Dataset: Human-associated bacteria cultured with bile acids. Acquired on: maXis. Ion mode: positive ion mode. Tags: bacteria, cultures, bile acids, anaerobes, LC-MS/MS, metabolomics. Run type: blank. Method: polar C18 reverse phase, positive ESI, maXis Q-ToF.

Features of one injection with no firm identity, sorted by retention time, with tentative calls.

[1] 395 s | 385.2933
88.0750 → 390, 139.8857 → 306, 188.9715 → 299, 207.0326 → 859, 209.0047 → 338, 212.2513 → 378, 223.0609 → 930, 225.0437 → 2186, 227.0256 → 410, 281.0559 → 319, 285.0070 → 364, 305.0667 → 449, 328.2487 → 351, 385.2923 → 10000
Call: Likely siloxane background ion. This scan alone may not settle the call. Estimated probability 0.93.

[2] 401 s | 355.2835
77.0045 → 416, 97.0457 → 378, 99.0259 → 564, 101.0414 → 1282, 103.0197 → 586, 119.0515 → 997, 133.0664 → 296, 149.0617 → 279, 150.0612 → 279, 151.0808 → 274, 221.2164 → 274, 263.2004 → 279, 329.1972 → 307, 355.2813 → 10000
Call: Unassigned.

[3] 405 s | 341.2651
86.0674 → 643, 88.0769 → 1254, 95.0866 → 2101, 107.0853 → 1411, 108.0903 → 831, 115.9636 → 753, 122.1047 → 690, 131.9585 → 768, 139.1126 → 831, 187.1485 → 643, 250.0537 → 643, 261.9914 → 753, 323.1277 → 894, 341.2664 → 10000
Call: Fragments with one fitting formula: 139.1126 C9H15O+, 107.0853 C8H11+.

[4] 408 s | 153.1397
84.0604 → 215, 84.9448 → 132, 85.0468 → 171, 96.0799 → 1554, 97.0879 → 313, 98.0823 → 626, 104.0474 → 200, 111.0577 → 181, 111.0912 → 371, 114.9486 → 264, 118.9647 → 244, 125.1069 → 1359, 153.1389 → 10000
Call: Tentative composition C9H17N2+. This scan alone may not settle the call. Estimated probability 0.87.
Peaks: 96.0799 C6H10N+ (C3H7N lost) | 111.0912 C6H11N2+ (C3H6 lost) | 125.1069 C7H13N2+ (C2H4 lost) | 153.1389 precursor

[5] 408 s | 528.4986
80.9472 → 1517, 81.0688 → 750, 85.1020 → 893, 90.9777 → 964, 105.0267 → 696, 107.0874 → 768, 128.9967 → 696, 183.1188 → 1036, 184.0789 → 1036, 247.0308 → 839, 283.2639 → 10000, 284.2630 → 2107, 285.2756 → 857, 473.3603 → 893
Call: Tentative composition C32H66NO4+. Likely class: Fatty Acyls. Estimated probability 0.62.
Chance of each structure for C32H62O4 [M+NH4]+: 4-tetradecanoyloxybutyl tetradecanoate, CCCCCCCCCCCCCC(=O)OCCCCOC(=O)CCCCCCCCCCCCC (13%) | 5-tetradecanoyloxyoctadecanoic acid, CCCCCCCCCCCCCC(=O)OC(CCCCCCCCCCCCC)CCCC(=O)O (5%) | (2-methyl-3-tetradecanoyloxypropyl) tetradecanoate, CCCCCCCCCCCCCC(=O)OCC(C)COC(=O)CCCCCCCCCCCCC (4%) | 2-tetradecanoyloxybutyl tetradecanoate, CCCCCCCCCCCCCC(=O)OCC(CC)OC(=O)CCCCCCCCCCCCC (4%) | tetradecanoyl octadecaneperoxoate, CCCCCCCCCCCCCCCCCC(=O)OOC(=O)CCCCCCCCCCCCC (3%) | none of these (71%)
Peaks: 85.1020 C6H13+ | 283.2639 C18H35O2+

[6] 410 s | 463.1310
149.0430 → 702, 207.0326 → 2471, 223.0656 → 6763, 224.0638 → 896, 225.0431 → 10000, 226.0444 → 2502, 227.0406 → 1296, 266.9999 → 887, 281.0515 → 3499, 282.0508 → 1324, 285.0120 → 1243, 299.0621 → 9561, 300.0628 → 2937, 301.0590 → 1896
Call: Unknown.

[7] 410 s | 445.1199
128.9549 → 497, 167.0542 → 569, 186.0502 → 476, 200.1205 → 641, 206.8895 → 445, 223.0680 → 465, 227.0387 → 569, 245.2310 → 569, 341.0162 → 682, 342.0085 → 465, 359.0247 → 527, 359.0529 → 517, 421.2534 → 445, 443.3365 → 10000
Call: Tentative composition C23H20F3N2O2S+. Another ion of the same compound would help confirm this. Some main peaks are unassigned, so the spectrum may be mixed.

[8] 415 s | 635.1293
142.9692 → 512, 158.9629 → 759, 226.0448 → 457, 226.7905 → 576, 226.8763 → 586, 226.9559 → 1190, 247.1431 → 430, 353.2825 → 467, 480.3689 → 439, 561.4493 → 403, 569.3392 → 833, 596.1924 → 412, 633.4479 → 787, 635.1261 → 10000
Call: Likely inorganic or metal-containing ion. This scan alone may not settle the call. Estimated probability 0.78.

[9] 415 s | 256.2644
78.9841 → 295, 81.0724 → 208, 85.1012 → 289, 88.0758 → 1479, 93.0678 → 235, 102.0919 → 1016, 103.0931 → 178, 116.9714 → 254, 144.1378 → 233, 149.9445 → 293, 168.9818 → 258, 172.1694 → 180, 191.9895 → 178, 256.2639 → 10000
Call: Ion C16H34NO+, likely [M+H]+ of C16H33NO; structure open. Estimated probability 0.85.
Peaks: 85.1012 C6H13+ (C10H21NO lost) | 88.0758 C4H10NO+ (C12H24 lost) | 102.0919 C5H12NO+ (C11H22 lost) | 144.1378 C8H18NO+ (C8H16 lost) | 172.1694 C10H22NO+ (C6H12 lost) | 256.2639 precursor

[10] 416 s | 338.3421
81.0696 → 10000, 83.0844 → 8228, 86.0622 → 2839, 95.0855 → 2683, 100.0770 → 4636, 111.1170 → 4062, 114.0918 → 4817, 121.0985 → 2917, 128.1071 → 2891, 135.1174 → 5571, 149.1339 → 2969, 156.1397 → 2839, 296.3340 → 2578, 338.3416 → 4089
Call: The ion is C22H44NO+.

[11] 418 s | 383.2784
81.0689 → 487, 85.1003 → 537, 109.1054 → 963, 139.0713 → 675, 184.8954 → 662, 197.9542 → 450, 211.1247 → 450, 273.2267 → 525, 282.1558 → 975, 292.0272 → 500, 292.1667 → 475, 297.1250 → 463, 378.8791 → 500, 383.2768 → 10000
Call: Tentative composition C22H39O5+. This scan alone may not settle the call.

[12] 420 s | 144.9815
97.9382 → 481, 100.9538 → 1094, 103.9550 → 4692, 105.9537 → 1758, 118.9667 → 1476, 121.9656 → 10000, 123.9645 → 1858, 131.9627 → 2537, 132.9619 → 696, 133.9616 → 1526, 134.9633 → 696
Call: Likely inorganic or metal-containing ion. Estimated probability 0.80.

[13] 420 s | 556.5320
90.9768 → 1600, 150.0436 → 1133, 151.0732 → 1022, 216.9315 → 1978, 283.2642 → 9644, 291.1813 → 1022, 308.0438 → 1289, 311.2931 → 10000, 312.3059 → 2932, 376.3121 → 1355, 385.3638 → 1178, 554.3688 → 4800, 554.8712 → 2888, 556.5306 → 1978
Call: [M+NH4]+ of C34H66O4; a weak lead is FAHFA 34:0, CCCCCCCCCCCCCCCC(=O)OC(CCCCCCCCC)CCCCCCCC(=O)O or something close to it.

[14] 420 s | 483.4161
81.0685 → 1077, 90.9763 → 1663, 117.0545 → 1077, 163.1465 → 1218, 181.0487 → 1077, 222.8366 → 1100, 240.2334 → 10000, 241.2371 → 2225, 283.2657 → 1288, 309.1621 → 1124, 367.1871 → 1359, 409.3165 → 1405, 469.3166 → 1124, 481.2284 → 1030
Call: Tentative formulas, best first: C28H55N2O4+ (31% of fragment height). Fragments with one fitting formula: 117.0545 C5H9O3+.

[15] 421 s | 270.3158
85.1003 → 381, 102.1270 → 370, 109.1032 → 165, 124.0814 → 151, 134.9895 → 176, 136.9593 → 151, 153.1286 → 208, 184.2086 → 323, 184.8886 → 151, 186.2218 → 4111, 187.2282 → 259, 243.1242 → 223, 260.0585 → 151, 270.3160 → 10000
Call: The ion is C18H40N+. Likely class: Organonitrogen compounds. This scan alone may not settle the call. Estimated probability 0.98.
Peaks: 85.1003 C6H13+ (C12H27N lost) | 102.1270 C6H16N+ (C12H24 lost) | 186.2218 C12H28N+ (C6H12 lost) | 270.3160 precursor
